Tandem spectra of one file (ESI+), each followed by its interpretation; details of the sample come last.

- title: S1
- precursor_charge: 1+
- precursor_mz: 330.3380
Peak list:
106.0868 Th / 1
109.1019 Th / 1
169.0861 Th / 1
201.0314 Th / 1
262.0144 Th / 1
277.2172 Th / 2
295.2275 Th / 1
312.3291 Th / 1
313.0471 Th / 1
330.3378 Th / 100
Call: Ion formula probably C20H44NO2+. Elutes at 116 s. Collision energy 25.

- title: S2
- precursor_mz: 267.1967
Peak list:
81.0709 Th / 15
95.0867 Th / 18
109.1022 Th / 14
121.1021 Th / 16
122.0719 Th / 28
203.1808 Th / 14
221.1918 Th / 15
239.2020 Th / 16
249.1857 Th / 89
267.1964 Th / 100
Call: The ion is C16H27O3+. Elutes at 117 s. Collision energy 25.
Peak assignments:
- 81.0709: C6H9+ loss of C10H18O3
- 95.0867: C7H11+ loss of C9H16O3
- 109.1022: C8H13+ loss of C8H14O3
- 121.1021: C9H13+ loss of C7H14O3
- 203.1808: C15H23+ loss of CH2O2 + H2O
- 221.1918: C15H25O+ loss of CH2O2
- 239.2020: C15H27O2+ loss of CO
- 267.1964: C16H27O3+ precursor

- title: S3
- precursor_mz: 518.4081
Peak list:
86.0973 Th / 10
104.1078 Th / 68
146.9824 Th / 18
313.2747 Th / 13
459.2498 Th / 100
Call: Ion formula probably C28H56NO7+. The spectrum may be mixed. Elutes at 118 s. Collision energy 25.

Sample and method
Sample origin: Mus musculus
MS platform: Thermo Q Exactive Plus Orbitrap
Sample: genotype: wild type; material: liver; treatment: high-fat diet; method: positive mode, reversed phase C18; time: 16 weeks; chromatography: Reversed phase; ACQUITY UPLC CSH C18 (100 x 2.1mm,1.7um)
Title: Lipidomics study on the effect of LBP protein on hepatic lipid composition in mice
